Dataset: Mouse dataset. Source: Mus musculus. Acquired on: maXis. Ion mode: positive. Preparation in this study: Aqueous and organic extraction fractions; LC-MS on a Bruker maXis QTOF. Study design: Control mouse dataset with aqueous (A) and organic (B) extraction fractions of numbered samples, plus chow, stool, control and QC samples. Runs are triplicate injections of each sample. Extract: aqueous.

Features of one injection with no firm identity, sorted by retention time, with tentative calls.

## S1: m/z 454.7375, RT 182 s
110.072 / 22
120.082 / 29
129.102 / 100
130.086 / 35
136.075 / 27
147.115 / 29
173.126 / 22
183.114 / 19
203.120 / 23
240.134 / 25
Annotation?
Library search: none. No formula scored well.

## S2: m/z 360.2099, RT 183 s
120.081 / 100
129.102 / 46
147.113 / 29 <C6H15N2O2+>
158.092 / 27 <C6H12N3O2+>
159.109 / 40
170.061 / 28 <C11H8NO+>
175.117 / 65
186.086 / 46 <C7H12N3O3+>
187.142 / 31
248.160 / 27 <C10H22N3O4+>
Which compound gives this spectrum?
C16H30N3O6+; most likely C16H29N3O6 as [M+H]+. No structure assigned. A better scan would help confirm this.
Structure candidates for C16H29N3O6 [M+H]+, most likely first: Val-Glu-Leu, CC(C)CC(NC(=O)C(CCC(=O)O)NC(=O)C(N)C(C)C)C(=O)O 5%; Val-Glu-Ile, CCC(C)C(NC(=O)C(CCC(=O)O)NC(=O)C(N)C(C)C)C(=O)O 5%; Glu-Val-Leu, CC(C)CC(NC(=O)C(NC(=O)C(N)CCC(=O)O)C(C)C)C(=O)O 4%; Glu-Val-Ile, CCC(C)C(NC(=O)C(NC(=O)C(N)CCC(=O)O)C(C)C)C(=O)O 4%; other 82%

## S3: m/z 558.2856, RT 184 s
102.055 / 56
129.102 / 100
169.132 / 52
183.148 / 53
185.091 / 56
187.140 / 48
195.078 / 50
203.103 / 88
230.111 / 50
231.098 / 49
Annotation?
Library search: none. No formula scored well. Fragments with one fitting formula: 102.055 C4H8NO2+.

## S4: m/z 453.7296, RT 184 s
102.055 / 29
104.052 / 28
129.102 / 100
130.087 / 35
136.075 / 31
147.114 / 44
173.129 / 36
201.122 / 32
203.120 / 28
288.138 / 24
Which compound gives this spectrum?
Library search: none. No formula scored well. Fragments with one fitting formula: 130.087 C6H12NO2+, 102.055 C4H8NO2+.

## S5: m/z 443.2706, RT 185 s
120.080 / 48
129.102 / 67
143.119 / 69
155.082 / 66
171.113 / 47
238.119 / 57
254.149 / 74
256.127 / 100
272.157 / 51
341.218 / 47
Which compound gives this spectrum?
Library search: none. No formula scored well.

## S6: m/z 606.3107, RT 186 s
120.079 / 18
129.103 / 19
136.073 / 19
171.148 / 32
181.097 / 16 <C9H13N2O2+>
182.082 / 22 <C9H12NO3+>
199.143 / 18
209.095 / 14
279.132 / 100
280.136 / 15
Which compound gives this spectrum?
C29H44N5O9+; most likely C29H43N5O9 as [M+H]+. No structure assigned. A better scan would help confirm this.
Structure candidates for C29H43N5O9 [M+H]+, most likely first: CC(C)C(N)C(=O)NC(C(=O)NC(CCC(=O)O)C(=O)N1CCCC1C(=O)NC(Cc1ccc(O)cc1)C(=O)O)C(C)C (in silico) 12%; CC(C)CC(NC(=O)C(C)(C)N)C(=O)NC(CCC(=O)O)C(=O)N1CCCC1C(=O)NC(Cc1ccc(O)cc1)C(=O)O (in silico) 3%; other 85%

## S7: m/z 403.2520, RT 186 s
102.054 / 33 <C4H8NO2+>
110.070 / 38 <C5H8N3+>
120.079 / 34
129.102 / 47
136.075 / 67 <C8H10NO+>
143.117 / 100 <C7H15N2O+>
173.129 / 31 <C8H17N2O2+>
175.118 / 41 <C6H15N4O2+>
187.107 / 40 <C8H15N2O3+>
215.138 / 31 <C10H19N2O3+>
Which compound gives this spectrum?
C18H35N4O6+; most likely C18H34N4O6 as [M+H]+. No structure assigned. A better scan would help confirm this.

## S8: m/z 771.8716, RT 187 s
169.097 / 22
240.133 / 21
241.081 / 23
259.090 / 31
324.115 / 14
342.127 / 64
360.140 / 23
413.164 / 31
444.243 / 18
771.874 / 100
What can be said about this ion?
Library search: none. No formula scored well.

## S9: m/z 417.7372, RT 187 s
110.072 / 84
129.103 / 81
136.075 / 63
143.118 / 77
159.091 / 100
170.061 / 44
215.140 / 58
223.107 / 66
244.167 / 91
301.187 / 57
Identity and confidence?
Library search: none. No formula scored well.

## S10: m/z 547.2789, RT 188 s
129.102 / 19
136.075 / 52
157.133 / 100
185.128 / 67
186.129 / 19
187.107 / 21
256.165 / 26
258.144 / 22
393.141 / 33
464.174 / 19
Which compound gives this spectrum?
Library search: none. No formula scored well.

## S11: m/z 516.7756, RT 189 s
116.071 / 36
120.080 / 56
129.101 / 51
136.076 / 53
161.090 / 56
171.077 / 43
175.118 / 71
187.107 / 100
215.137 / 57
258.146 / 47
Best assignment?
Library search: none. No formula scored well. Fragments with one fitting formula: 161.090 C6H13N2O3+, 116.071 C5H10NO2+.

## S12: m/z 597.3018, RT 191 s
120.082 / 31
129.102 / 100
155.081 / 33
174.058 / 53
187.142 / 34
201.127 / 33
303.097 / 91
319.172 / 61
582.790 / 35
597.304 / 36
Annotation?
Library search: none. No formula scored well.

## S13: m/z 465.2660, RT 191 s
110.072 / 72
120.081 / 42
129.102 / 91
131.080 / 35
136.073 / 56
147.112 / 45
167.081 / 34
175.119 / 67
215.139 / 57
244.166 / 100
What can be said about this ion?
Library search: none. No formula scored well.

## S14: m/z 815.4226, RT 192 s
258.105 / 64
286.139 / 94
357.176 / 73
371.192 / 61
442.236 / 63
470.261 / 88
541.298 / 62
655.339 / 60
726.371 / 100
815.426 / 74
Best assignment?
Ion formula probably C34H59N10O13+.

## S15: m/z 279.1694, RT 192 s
103.056 / 26
110.072 / 97
115.051 / 21 <C4H7N2O2+>
120.081 / 100
129.071 / 23 <C10H9+>
130.064 / 25 <C9H8N+>
159.093 / 27 <C10H11N2+>
166.085 / 37 <C9H12NO2+>
167.059 / 21
178.132 / 20
Identity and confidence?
Ion formula probably C15H23N2O3+.
